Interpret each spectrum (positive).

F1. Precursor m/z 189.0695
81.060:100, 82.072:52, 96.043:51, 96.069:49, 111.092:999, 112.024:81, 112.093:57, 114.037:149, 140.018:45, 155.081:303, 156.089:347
Tentative composition C7H13N2O2S+. Confidence 0.57. Observed at 0.3 min.
Assigned peaks: m/z 155.081 C7H11N2O2+ loss of H2S; m/z 140.018 C6H6NOS+ loss of CH7NO; m/z 114.037 C5H8NS+ loss of C2H5NO2; m/z 111.092 C6H11N2+ loss of CH2O2S

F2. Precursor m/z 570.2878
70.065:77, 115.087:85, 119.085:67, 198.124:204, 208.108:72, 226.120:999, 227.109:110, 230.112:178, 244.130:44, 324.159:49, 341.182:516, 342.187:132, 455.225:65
Small ions: 115.087 C5H11N2O+, 70.065 C4H8N+. Observed at 0.6 min.

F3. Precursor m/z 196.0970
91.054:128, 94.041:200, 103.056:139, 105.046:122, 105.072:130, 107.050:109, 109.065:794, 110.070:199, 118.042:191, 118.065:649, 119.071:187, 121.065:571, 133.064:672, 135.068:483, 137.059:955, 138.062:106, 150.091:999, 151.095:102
[M+H]+ of C10H13NO3, probably 2-amino-3-(4-methoxyphenyl)propanoic acid, COc1ccc(CC(N)C(=O)O)cc1. Likely class: Carboxylic acids and derivatives. Confidence 0.72. Observed at 0.8 min.
Assigned peaks: m/z 150.091 C9H12NO+ loss of CH2O2; m/z 137.059 C8H9O2+ loss of C2H5NO; m/z 135.068 C8H9NO+•; m/z 133.064 C9H9O+ loss of CH5NO2; m/z 121.065 C8H9O+ methoxybenzyl; m/z 118.065 C8H8N+ loss of C2H6O3; m/z 118.042 C8H6O+•; m/z 109.065 C7H9O+ (piece *c1ccc(OC)cc1); m/z 94.041 C6H6O+•; m/z 91.054 C7H7+ benzyl/tropylium
Structure candidates for C10H13NO3 [M+H]+, most likely first: 2-amino-3-(4-methoxyphenyl)propanoic acid, COc1ccc(CC(N)C(=O)O)cc1: 0.72; other: 0.28

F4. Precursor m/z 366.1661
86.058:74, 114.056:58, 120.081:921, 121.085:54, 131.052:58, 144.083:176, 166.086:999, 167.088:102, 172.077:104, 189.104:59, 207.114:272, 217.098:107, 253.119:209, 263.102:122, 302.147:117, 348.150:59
C17H24N3O6+; most likely C17H23N3O6 as [M+H]+. No structure assigned. Likely class: Carboxylic acids and derivatives. Confidence 0.85. Observed at 3.4 min.
Assigned peaks: m/z 302.147 C13H22N2O6+•; m/z 263.102 C13H15N2O4+; m/z 253.119 C12H17N2O4+; m/z 217.098 C12H13N2O2+; m/z 207.114 C11H15N2O2+; m/z 189.104 C11H13N2O+; m/z 166.086 C9H12NO2+; m/z 120.081 C8H10N+
Structure candidates for C17H23N3O6 [M+H]+, most likely first: Glu-Ala-Phe, CC(NC(=O)C(N)CCC(=O)O)C(=O)NC(Cc1ccccc1)C(=O)O: 0.08; Ala-Glu-Phe, CC(N)C(=O)NC(CCC(=O)O)C(=O)NC(Cc1ccccc1)C(=O)O: 0.06; CC(NC(=O)CCC(N)C(=O)O)C(=O)NC(Cc1ccccc1)C(=O)O (in silico): 0.03; other: 0.83

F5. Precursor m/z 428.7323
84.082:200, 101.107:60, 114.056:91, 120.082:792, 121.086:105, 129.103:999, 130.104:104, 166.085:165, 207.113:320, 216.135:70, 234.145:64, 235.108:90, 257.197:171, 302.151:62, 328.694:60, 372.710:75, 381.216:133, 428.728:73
Small ions: 129.103 C6H13N2O+, 120.082 C8H10N+, 114.056 C5H8NO2+, 101.107 C5H13N2+. Commonly read as 120.082 (phenylalanine immonium), though other structures fit. Observed at 3.5 min.

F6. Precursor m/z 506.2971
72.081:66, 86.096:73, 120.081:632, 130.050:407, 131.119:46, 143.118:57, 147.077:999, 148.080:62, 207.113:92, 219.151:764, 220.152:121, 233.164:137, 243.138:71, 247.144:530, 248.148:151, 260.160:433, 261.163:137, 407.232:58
C25H40N5O6+; most likely C25H39N5O6 as [M+H]+. No structure assigned. Confidence 0.73. Observed at 3.6 min.
Assigned peaks: m/z 260.160 C11H22N3O4+; m/z 247.144 C14H19N2O2+; m/z 243.138 C16H19O2+; m/z 233.164 C14H21N2O+; m/z 219.151 C13H19N2O+; m/z 207.113 C11H15N2O2+; m/z 147.077 C5H11N2O3+; m/z 143.118 C7H15N2O+; m/z 131.119 C6H15N2O+; m/z 130.050 C5H8NO3+; m/z 120.081 C8H10N+; m/z 86.096 C5H12N+; m/z 72.081 C4H10N+

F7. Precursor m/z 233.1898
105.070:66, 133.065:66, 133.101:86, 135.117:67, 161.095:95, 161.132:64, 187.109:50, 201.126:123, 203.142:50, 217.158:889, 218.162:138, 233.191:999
C16H25O+; most likely C16H24O as [M+H]+. No structure assigned. Confidence 0.79. Observed at 4.6 min.
Assigned peaks: m/z 233.191 C16H25O+ (precursor); m/z 217.158 C15H21O+ loss of CH4; m/z 161.132 C12H17+ loss of C4H8O; m/z 135.117 C10H15+ loss of C6H10O; m/z 133.101 C10H13+; m/z 133.065 C9H9O+; m/z 105.070 C8H9+
Structure candidates for C16H24O [M+H]+, most likely first: 1-(3,5-ditert-butylphenyl)ethanone, CC(=O)c1cc(C(C)(C)C)cc(C(C)(C)C)c1: 0.10; other: 0.90

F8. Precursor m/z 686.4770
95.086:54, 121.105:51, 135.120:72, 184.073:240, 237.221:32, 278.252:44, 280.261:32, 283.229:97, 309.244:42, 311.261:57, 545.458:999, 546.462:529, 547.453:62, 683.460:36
Tentative composition C37H69NO8P+. Likely class: Glycerophospholipids. Confidence 0.87. Observed at 9.9 min.
Assigned peaks: m/z 545.458 C35H61O4+; m/z 309.244 C19H33O3+; m/z 283.229 C17H31O3+; m/z 184.073 C5H15NO4P+; m/z 95.086 C7H11+

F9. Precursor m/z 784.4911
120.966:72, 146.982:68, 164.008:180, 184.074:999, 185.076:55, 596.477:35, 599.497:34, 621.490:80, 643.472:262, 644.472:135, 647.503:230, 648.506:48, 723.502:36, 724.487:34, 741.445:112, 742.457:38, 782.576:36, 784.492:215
Tentative composition C43H72NNaO8P+. Likely class: Glycerophospholipids. Confidence 0.68. Observed at 10.2 min.
Assigned peaks: m/z 784.492 C43H72NNaO8P+ (precursor); m/z 741.445 C41H67NaO8P+ loss of C2H5N; m/z 647.503 C41H68NaO4+; m/z 644.472 C42H62NO4+; m/z 164.008 C2H8NNaO4P+; m/z 146.982 C2H5NaO4P+

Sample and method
Source given for the study: food metagenome
Instrument: maXis
Sample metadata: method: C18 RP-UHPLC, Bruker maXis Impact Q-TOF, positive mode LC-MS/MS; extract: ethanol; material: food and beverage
Project: Global Foodomics dataset 3500
Repository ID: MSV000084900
